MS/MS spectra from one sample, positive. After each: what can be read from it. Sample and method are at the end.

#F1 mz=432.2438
70.066 <0.34>[C4H8N+] 72.081 <0.35>[C4H10N+] 84.045 <0.09>[C4H6NO+] 84.081 <0.11>[C5H10N+] 86.097 <1.00>[C5H12N+] 101.071 <0.26>[C4H9N2O+] 110.072 <0.15>[C5H8N3+] 129.066 <0.18>[C5H9N2O2+] 132.102 <0.15>[C6H14NO2+] 133.061 <0.22>[C4H9N2O3+] 159.113 <0.24>[C7H15N2O2+] 186.087 <0.09>[C7H12N3O3+] 187.108 <0.17>[C8H15N2O3+] 201.124 <0.09>[C9H17N2O3+] 228.133 <0.07> 246.142 <0.16> 301.114 <0.09>[C11H17N4O6+] 432.238 <0.28>
Interpretation: Tentative composition C18H34N5O7+. A better scan would help confirm this. Confidence 0.53. Observed at 446 s.

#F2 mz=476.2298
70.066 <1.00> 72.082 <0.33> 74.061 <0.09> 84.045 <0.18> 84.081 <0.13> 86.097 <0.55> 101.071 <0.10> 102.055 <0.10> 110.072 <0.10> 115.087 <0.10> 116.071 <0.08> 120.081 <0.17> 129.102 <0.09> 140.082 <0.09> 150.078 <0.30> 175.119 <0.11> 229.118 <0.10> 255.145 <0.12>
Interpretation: Low-mass fragments fit 150.078 C6H8N5+, 140.082 C6H10N3O+, 129.102 C6H13N2O+, 120.081 C8H10N+, 116.071 C5H10NO2+, 115.087 C5H11N2O+, 110.072 C5H8N3+, 102.055 C4H8NO2+, 101.071 C4H9N2O+, 86.097 C5H12N+, 84.081 C5H10N+, 84.045 C4H6NO+, 74.061 C3H8NO+, 72.082 C4H10N+. Commonly read as 120.081 (phenylalanine immonium), 86.097 (leucine or isoleucine immonium), 84.045 (glutamate or glutamine fragment), though other structures fit. Observed at 447 s.

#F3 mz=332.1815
70.066 <0.16>[C4H8N+] 72.081 <1.00>[C4H10N+] 73.085 <0.35> 84.081 <0.08>[C5H10N+] 86.097 <0.10>[C5H12N+] 110.072 <0.06>[C5H8N3+] 118.087 <0.11>[C5H12NO2+] 119.090 <0.06> 159.092 <0.13>[C10H11N2+] 169.097 <0.10>[C8H13N2O2+] 170.060 <0.07>[C11H8NO+] 170.101 <0.10> 187.108 <0.18>[C8H15N2O3+] 188.111 <0.21> 215.103 <0.15>[C9H15N2O4+] 216.106 <0.25> 233.113 <0.09>[C9H17N2O5+ (loss of C5H9NO)] 234.117 <0.15>
Interpretation: [M+H]+ of C14H25N3O6; a weak lead is Val-Asp-Val, CC(C)C(N)C(=O)NC(CC(=O)O)C(=O)NC(C(=O)O)C(C)C or something close to it. Confidence 0.56. Observed at 448 s.
Chance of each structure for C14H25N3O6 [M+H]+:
- 0.56 Val-Asp-Val, CC(C)C(N)C(=O)NC(CC(=O)O)C(=O)NC(C(=O)O)C(C)C
- 0.44 not listed

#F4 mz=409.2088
70.066 <0.93>[C4H8N+] 72.081 <1.00>[C4H10N+] 83.061 <0.22>[C4H7N2+] 84.045 <0.31>[C4H6NO+] 84.081 <0.43>[C5H10N+] 86.097 <0.44>[C5H12N+] 110.072 <0.30>[C5H8N3+] 116.071 <0.16>[C5H10NO2+] 120.081 <0.33>[C8H10N+] 129.102 <0.32>[C6H13N2O+] 136.076 <0.54>[C8H10NO+] 165.055 <0.22>[C9H9O3+] 182.081 <0.47>[C9H12NO3+] 182.129 <0.37>[C9H16N3O+] 183.113 <0.35>[C9H15N2O2+] 200.139 <0.20>[C9H18N3O2+] 228.134 <0.22>[C10H18N3O3+] 391.198 <0.16>[C19H27N4O5+ (loss of H2O)]
Interpretation: [M+H]+ of C19H28N4O6; a weak lead is Leu-Asn-Tyr, CC(C)CC(N)C(=O)NC(CC(N)=O)C(=O)NC(Cc1ccc(O)cc1)C(=O)O or something close to it. Confidence 0.50. Observed at 448 s.

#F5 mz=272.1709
70.066 <1.00>[C4H8N+] 72.081 <0.38>[C4H10N+] 84.045 <0.10>[C4H6NO+] 84.081 <0.15>[C5H10N+] 86.097 <0.31>[C5H12N+] 98.061 <0.04> 110.072 <0.07>[C5H8N3+] 112.087 <0.11>[C5H10N3+] 115.087 <0.09>[C5H11N2O+] 116.071 <0.15>[C5H10NO2+] 120.081 <0.17>[C8H10N+] 129.102 <0.08>[C6H13N2O+] 136.076 <0.06>[C8H10NO+] 142.097 <0.06>[C6H12N3O+] 158.093 <0.10>[C6H12N3O2+] 175.119 <0.39>[C6H15N4O2+ (loss of C5H7NO)] 253.166 <0.07> 257.161 <0.08>
Interpretation: Ion C11H22N5O3+, likely [M+H]+ of C11H21N5O3; structure open. A better scan would help confirm this. Confidence 0.84. Observed at 450 s.

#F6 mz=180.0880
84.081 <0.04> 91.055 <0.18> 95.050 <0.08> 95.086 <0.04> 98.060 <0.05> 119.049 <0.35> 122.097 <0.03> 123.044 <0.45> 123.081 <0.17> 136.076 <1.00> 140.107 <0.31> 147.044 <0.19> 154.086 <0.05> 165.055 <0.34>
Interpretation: Tentative composition C7H10N5O+. A better scan would help confirm this. Much of the strong signal is not assigned to this ion. Observed at 451 s.

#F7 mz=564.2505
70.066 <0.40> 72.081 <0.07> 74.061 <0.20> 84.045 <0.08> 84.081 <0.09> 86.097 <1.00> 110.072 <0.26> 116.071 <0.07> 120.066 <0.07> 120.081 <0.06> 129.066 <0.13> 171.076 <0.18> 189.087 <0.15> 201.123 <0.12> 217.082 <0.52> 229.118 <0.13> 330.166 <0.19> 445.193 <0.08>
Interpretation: Low-mass fragments fit 171.076 C7H11N2O3+, 129.066 C5H9N2O2+, 120.081 C8H10N+, 120.066 C4H10NO3+, 116.071 C5H10NO2+, 110.072 C5H8N3+, 86.097 C5H12N+, 84.081 C5H10N+, 84.045 C4H6NO+, 74.061 C3H8NO+, 72.081 C4H10N+. Commonly read as 110.072 (histidine immonium), 86.097 (leucine or isoleucine immonium), though other structures fit. Observed at 451 s.

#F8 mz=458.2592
70.066 <1.00>[C4H8N+] 72.081 <0.15>[C4H10N+] 74.061 <0.07>[C3H8NO+] 84.081 <0.10>[C5H10N+] 86.097 <0.42>[C5H12N+] 110.072 <0.07>[C5H8N3+] 112.087 <0.06>[C5H10N3+] 116.071 <0.07>[C5H10NO2+] 129.102 <0.08>[C6H13N2O+] 143.118 <0.16>[C7H15N2O+] 147.077 <0.08>[C5H11N2O3+] 155.081 <0.09>[C7H11N2O2+] 171.113 <0.07>[C8H15N2O2+] 175.119 <0.10>[C6H15N4O2+] 187.108 <0.38>[C8H15N2O3+] 217.118 <0.08>[C9H17N2O4+] 230.114 <0.06>[C9H16N3O4+] 246.145 <0.07>[C10H20N3O4+]
Interpretation: Tentative composition C20H36N5O7+. A better scan would help confirm this. Confidence 0.63. Observed at 452 s.

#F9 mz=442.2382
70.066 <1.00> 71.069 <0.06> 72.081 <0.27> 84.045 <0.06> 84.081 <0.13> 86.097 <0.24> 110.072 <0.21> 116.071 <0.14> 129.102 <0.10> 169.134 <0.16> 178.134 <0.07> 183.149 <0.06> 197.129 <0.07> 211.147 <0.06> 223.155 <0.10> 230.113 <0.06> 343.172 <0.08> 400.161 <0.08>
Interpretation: Tentative composition C20H33N4O7+. The selected precursor is its M+1 isotope peak. Confidence 0.59. Observed at 452 s.

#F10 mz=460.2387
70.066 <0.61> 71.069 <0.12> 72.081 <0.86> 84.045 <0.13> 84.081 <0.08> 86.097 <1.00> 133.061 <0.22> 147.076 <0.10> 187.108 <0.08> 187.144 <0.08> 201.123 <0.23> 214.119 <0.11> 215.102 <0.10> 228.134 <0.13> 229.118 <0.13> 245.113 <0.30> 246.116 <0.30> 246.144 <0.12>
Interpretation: Low-mass fragments fit 147.076 C5H11N2O3+, 86.097 C5H12N+, 84.081 C5H10N+, 84.045 C4H6NO+, 72.081 C4H10N+, 70.066 C4H8N+. Commonly read as 86.097 (leucine or isoleucine immonium), 70.066 (proline immonium), though other structures fit. Observed at 453 s.

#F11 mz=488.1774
84.045 <0.11>[C4H6NO+] 108.056 <0.08>[C5H6N3+] 215.105 <0.08>[C12H13N3O+•] 243.124 <0.18> 244.108 <0.08>[C13H14N3O2+] 254.093 <0.07>[C14H12N3O2+] 272.103 <0.06>[C14H14N3O3+] 289.129 <0.34> 331.140 <0.09> 355.140 <0.12> 359.135 <0.09>[C17H19N4O5+] 373.151 <0.11>[C18H21N4O5+] 383.135 <0.25>[C19H19N4O5+] 400.162 <0.26>[C19H22N5O5+ (loss of C3H4O3)] 401.146 <0.35>[C19H21N4O6+ (loss of C3H5NO2)] 442.172 <0.28>[C21H24N5O6+ (loss of CH2O2)] 470.167 <0.30>[C22H24N5O7+ (loss of H2O)] 488.178 <1.00>[precursor]
Interpretation: Tentative composition C22H26N5O8+. Confidence 0.77. Observed at 453 s.

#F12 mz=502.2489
70.066 <1.00>[C4H8N+] 72.081 <0.14>[C4H10N+] 84.081 <0.17>[C5H10N+] 86.097 <0.42>[C5H12N+] 110.072 <0.23>[C5H8N3+] 116.071 <0.06>[C5H10NO2+] 127.087 <0.08>[C6H11N2O+] 129.102 <0.18>[C6H13N2O+] 166.098 <0.09>[C8H12N3O+] 173.128 <0.10>[C8H17N2O2+] 175.119 <0.06>[C6H15N4O2+] 187.108 <0.17>[C8H15N2O3+] 201.123 <0.09>[C9H17N2O3+] 203.103 <0.19>[C8H15N2O4+] 239.114 <0.12> 240.117 <0.09> 270.109 <0.05>[C11H16N3O5+] 484.237 <0.08>
Interpretation: Tentative composition C21H36N5O9+. Confidence 0.77. Observed at 454 s.

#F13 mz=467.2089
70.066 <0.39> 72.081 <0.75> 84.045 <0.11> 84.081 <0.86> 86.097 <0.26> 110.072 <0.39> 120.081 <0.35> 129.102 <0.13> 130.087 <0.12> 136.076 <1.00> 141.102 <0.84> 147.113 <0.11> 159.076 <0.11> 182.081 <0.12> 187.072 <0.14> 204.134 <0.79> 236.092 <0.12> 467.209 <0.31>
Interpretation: Low-mass fragments fit 159.076 C6H11N2O3+, 147.113 C6H15N2O2+, 141.102 C7H13N2O+, 136.076 C8H10NO+, 130.087 C6H12NO2+, 129.102 C6H13N2O+, 120.081 C8H10N+, 110.072 C5H8N3+, 86.097 C5H12N+, 84.081 C5H10N+, 84.045 C4H6NO+, 72.081 C4H10N+, 70.066 C4H8N+. Commonly read as 136.076 (tyrosine immonium), 120.081 (phenylalanine immonium), 110.072 (histidine immonium), though other structures fit. Candidate ion formulas, none certain: C16H31N6O10+ (100% of fragment height). Observed at 454 s.

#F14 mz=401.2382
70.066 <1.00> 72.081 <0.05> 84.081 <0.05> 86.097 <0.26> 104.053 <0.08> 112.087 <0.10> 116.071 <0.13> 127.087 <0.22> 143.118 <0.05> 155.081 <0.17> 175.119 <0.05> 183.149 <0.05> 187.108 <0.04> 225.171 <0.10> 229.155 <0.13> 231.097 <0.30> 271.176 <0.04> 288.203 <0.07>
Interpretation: Low-mass fragments fit 155.081 C7H11N2O2+, 127.087 C6H11N2O+, 116.071 C5H10NO2+, 112.087 C5H10N3+, 86.097 C5H12N+, 70.066 C4H8N+. Commonly read as 86.097 (leucine or isoleucine immonium), 70.066 (proline immonium), though other structures fit. Observed at 455 s.

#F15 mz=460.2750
70.066 <0.64>[C4H8N+] 71.069 <0.09> 72.081 <1.00>[C4H10N+] 84.045 <0.10>[C4H6NO+] 84.081 <0.10>[C5H10N+] 86.097 <0.95>[C5H12N+] 110.072 <0.08>[C5H8N3+] 115.087 <0.08>[C5H11N2O+] 133.061 <0.15>[C4H9N2O3+] 169.097 <0.08>[C8H13N2O2+] 187.144 <0.12>[C9H19N2O2+] 201.124 <0.25>[C9H17N2O3+] 214.119 <0.12>[C9H16N3O3+] 228.134 <0.14>[C10H18N3O3+] 229.118 <0.18>[C10H17N2O4+] 232.129 <0.08>[C9H18N3O4+] 242.150 <0.10>[C11H20N3O3+] 246.146 <0.09>
Interpretation: Tentative composition C20H38N5O7+. A better scan would help confirm this. Confidence 0.71. Observed at 455 s.

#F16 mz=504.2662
70.066 <0.67>[C4H8N+] 72.081 <0.68>[C4H10N+] 84.045 <0.12>[C4H6NO+] 84.081 <0.15>[C5H10N+] 86.097 <1.00>[C5H12N+] 102.055 <0.13>[C4H8NO2+] 110.072 <0.10>[C5H8N3+] 116.071 <0.09>[C5H10NO2+] 127.050 <0.08>[C5H7N2O2+] 129.102 <0.11>[C6H13N2O+] 136.076 <0.09>[C8H10NO+] 150.077 <0.59>[C6H8N5+] 187.071 <0.10>[C7H11N2O4+] 201.123 <0.11>[C9H17N2O3+] 213.087 <0.08>[C9H13N2O4+] 272.124 <0.20>[C11H18N3O5+] 284.124 <0.10>[C12H18N3O5+] 286.141 <0.08>[C12H20N3O5+]
Interpretation: Ion C21H38N5O9+, likely [M+H]+ of C21H37N5O9; structure open. A better scan would help confirm this. Confidence 0.88. Observed at 456 s.

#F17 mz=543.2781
70.066 <1.00>[C4H8N+] 72.081 <0.18>[C4H10N+] 84.045 <0.09>[C4H6NO+] 84.081 <0.19>[C5H10N+] 86.097 <0.23>[C5H12N+] 110.072 <0.06>[C5H8N3+] 128.071 <0.06>[C6H10NO2+] 129.102 <0.24>[C6H13N2O+] 136.076 <0.06>[C8H10NO+] 147.077 <0.10>[C5H11N2O3+] 169.134 <0.10>[C9H17N2O+] 197.129 <0.06>[C10H17N2O2+] 215.139 <0.21>[C10H19N2O3+] 216.134 <0.06>[C9H18N3O3+] 244.129 <0.26>[C10H18N3O4+] 245.113 <0.09>[C10H17N2O5+] 329.218 <0.06> 543.278 <0.09>[precursor]
Interpretation: Tentative composition C23H39N6O9+. This ion alone may not settle the call. Confidence 0.68. Observed at 456 s.

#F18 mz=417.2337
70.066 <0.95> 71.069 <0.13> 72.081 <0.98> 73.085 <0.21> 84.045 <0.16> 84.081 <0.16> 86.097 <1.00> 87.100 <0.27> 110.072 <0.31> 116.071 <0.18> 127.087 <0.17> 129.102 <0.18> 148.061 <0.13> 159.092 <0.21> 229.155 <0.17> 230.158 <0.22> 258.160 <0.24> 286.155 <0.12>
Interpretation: Low-mass fragments fit 159.092 C10H11N2+, 129.102 C6H13N2O+, 127.087 C6H11N2O+, 116.071 C5H10NO2+, 110.072 C5H8N3+, 86.097 C5H12N+, 84.081 C5H10N+, 84.045 C4H6NO+, 72.081 C4H10N+, 70.066 C4H8N+. Commonly read as 159.092 (tryptophan immonium), 110.072 (histidine immonium), 86.097 (leucine or isoleucine immonium), though other structures fit. Candidate ion formulas, none certain: C18H33N4O7+ (82% of fragment height). Observed at 457 s.

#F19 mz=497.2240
70.066 <0.92>[C4H8N+] 72.082 <0.75>[C4H10N+] 74.061 <0.48>[C3H8NO+] 84.045 <0.25>[C4H6NO+] 84.081 <0.29>[C5H10N+] 86.097 <1.00>[C5H12N+] 101.071 <0.24>[C4H9N2O+] 110.072 <0.69>[C5H8N3+] 120.081 <0.81>[C8H10N+] 136.076 <0.86>[C8H10NO+] 138.055 <0.19>[C7H8NO2+] 156.077 <0.25>[C6H10N3O2+] 173.129 <0.65>[C8H17N2O2+] 182.081 <0.39>[C9H12NO3+] 201.123 <0.25>[C9H17N2O3+] 217.082 <0.22>[C8H13N2O5+] 269.113 <0.22> 297.108 <0.26>[C13H17N2O6+]
Interpretation: Tentative composition C22H33N4O9+. Class: Polypeptides. Confidence 0.58. Observed at 458 s.
Chance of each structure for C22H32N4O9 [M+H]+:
- 0.15 CCC(C)C(NC(=O)C(N)CO)C(=O)NC(Cc1ccc(O)cc1)C(=O)NC(CC(=O)O)C(=O)O
- 0.03 CC(C)CC(NC(=O)C(N)CO)C(=O)NC(CC(=O)O)C(=O)NC(Cc1ccc(O)cc1)C(=O)O (in silico)
- 0.82 not listed

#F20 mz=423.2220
70.066 <0.94>[C4H8N+] 72.081 <0.24>[C4H10N+] 84.045 <0.36>[C4H6NO+] 84.081 <0.34>[C5H10N+] 86.097 <0.72>[C5H12N+] 102.055 <0.29>[C4H8NO2+] 110.072 <0.24>[C5H8N3+] 116.071 <0.15>[C5H10NO2+] 120.081 <1.00>[C8H10N+] 129.066 <0.19>[C5H9N2O2+] 129.102 <0.22>[C6H13N2O+] 136.076 <0.78>[C8H10NO+] 166.086 <0.25>[C9H12NO2+] 191.118 <0.21>[C11H15N2O+] 213.086 <0.12> 213.123 <0.13>[C10H17N2O3+] 310.139 <0.16>[C12H21N3NaO5+] 423.223 <0.43>[precursor]
Interpretation: Ion C18H32N4NaO6+, likely [M+Na]+ of C18H32N4O6; structure open. This ion alone may not settle the call. Confidence 0.88. Observed at 458 s.

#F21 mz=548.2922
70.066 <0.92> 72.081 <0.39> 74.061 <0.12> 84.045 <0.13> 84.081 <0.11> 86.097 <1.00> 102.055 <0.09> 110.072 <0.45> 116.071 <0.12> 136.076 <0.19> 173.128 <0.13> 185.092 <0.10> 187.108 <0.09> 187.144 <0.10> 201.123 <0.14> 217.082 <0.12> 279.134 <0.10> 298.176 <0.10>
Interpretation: Low-mass fragments fit 173.128 C8H17N2O2+, 136.076 C8H10NO+, 116.071 C5H10NO2+, 110.072 C5H8N3+, 102.055 C4H8NO2+, 86.097 C5H12N+, 84.081 C5H10N+, 84.045 C4H6NO+, 74.061 C3H8NO+, 72.081 C4H10N+, 70.066 C4H8N+. Commonly read as 136.076 (tyrosine immonium), 110.072 (histidine immonium), 86.097 (leucine or isoleucine immonium), though other structures fit. Observed at 459 s.

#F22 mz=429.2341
70.066 <1.00>[C4H8N+] 71.069 <0.15> 72.081 <0.51>[C4H10N+] 84.045 <0.21>[C4H6NO+] 84.081 <0.15>[C5H10N+] 86.097 <0.56>[C5H12N+] 101.071 <0.18>[C4H9N2O+] 116.071 <0.11>[C5H10NO2+] 129.102 <0.10>[C6H13N2O+] 149.074 <0.09> 171.113 <0.09>[C8H15N2O2+] 228.134 <0.14>[C10H18N3O3+] 229.155 <0.30>[C11H21N2O3+] 230.158 <0.33> 242.150 <0.15>[C11H20N3O3+] 243.134 <0.11>[C11H19N2O4+] 300.050 <0.45> 412.103 <0.09>
Interpretation: Ion C19H33N4O7+, likely [M+H]+ of C19H32N4O7; structure open. A better scan would help confirm this. Confidence 0.90. Observed at 460 s.

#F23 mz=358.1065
70.066 <0.82>[C4H8N+] 84.045 <0.07>[C4H6NO+] 86.097 <0.20>[C5H12N+] 98.060 <0.92>[C5H8NO+] 109.076 <0.10>[C6H9N2+] 116.071 <0.13>[C5H10NO2+] 132.102 <0.09>[C6H14NO2+] 144.066 <1.00>[C6H10NO3+] 155.081 <0.42>[C7H11N2O2+] 156.048 <0.23>[C7H10NOS+] 158.027 <0.89>[C6H8NO2S+] 183.076 <0.33>[C8H11N2O3+] 184.060 <0.17>[C8H10NO4+] 187.054 <0.48>[C7H11N2O2S+] 199.108 <0.14>[C9H15N2O3+] 201.087 <0.51>[C8H13N2O4+] 227.102 <0.14>[C10H15N2O4+] 358.106 <0.30>[precursor]
Interpretation: Tentatively Deacetoxycephalosporin C, CC1=C(C(=O)O)N2C(=O)C(NC(=O)CCCC(N)C(=O)O)C2SC1 (C14H19N3O6S, [M+H]+). Confidence 0.56. Observed at 460 s.
Chance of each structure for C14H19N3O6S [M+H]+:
- 0.56 Deacetoxycephalosporin C, CC1=C(C(=O)O)N2C(=O)C(NC(=O)CCCC(N)C(=O)O)C2SC1
- 0.03 CC1=CN2C(=O)C(NC(=O)CCCC(N)C(=O)O)C2SC1C(=O)O
- 0.41 not listed

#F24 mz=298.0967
70.066 <0.51>[C4H8N+] 72.081 <0.15>[C4H10N+] 82.066 <0.03> 84.045 <0.09>[C4H6NO+] 84.081 <0.24>[C5H10N+] 86.097 <0.45>[C5H12N+] 110.072 <0.14>[C5H8N3+] 116.071 <0.10>[C5H10NO2+] 120.081 <0.05>[C8H10N+] 129.102 <0.05>[C6H13N2O+] 136.062 <1.00>[C5H6N5+ protonated adenine] 137.066 <0.65> 156.077 <0.04> 170.060 <0.09>[C3H12N3O3S+] 175.119 <0.07> 199.181 <0.03> 253.117 <0.03> 281.188 <0.03>
Interpretation: Likely 5'-methylthioadenosine, CSCC1OC(n2cnc3c(N)ncnc32)C(O)C1O (C11H15N5O3S, [M+H]+). Confidence 0.82. Observed at 461 s.
Chance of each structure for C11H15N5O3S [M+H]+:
- 0.82 5'-methylthioadenosine, CSCC1OC(n2cnc3c(N)ncnc32)C(O)C1O
- 0.18 not listed

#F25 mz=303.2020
70.066 <1.00>[C4H8N+] 72.081 <0.77>[C4H10N+] 84.081 <0.22>[C5H10N+] 86.097 <0.67>[C5H12N+] 87.100 <0.22> 100.113 <0.46>[C6H14N+] 110.072 <0.36>[C5H8N3+] 115.087 <0.13>[C5H11N2O+] 116.071 <0.36>[C5H10NO2+] 129.102 <0.12>[C6H13N2O+] 143.118 <0.19>[C7H15N2O+] 144.122 <0.11> 157.134 <0.11>[C8H17N2O+] 158.137 <0.14> 185.128 <0.12>[C9H17N2O2+] 188.139 <0.13>[C8H18N3O2+] 263.139 <0.19> 303.203 <0.76>[precursor]
Interpretation: Tentative composition C13H27N4O4+. The call may need more than this one scan. Confidence 0.54. Observed at 461 s.
Chance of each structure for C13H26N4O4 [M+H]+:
- 0.28 valylglycyllysine, CC(C)C(N)C(=O)NCC(=O)NC(CCCCN)C(=O)O
- 0.72 not listed

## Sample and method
Species: Streptomyces clavuligerus
MS platform: Q Exactive
Sample metadata: extract: methanol; genotype: nocE overexpression
Dataset: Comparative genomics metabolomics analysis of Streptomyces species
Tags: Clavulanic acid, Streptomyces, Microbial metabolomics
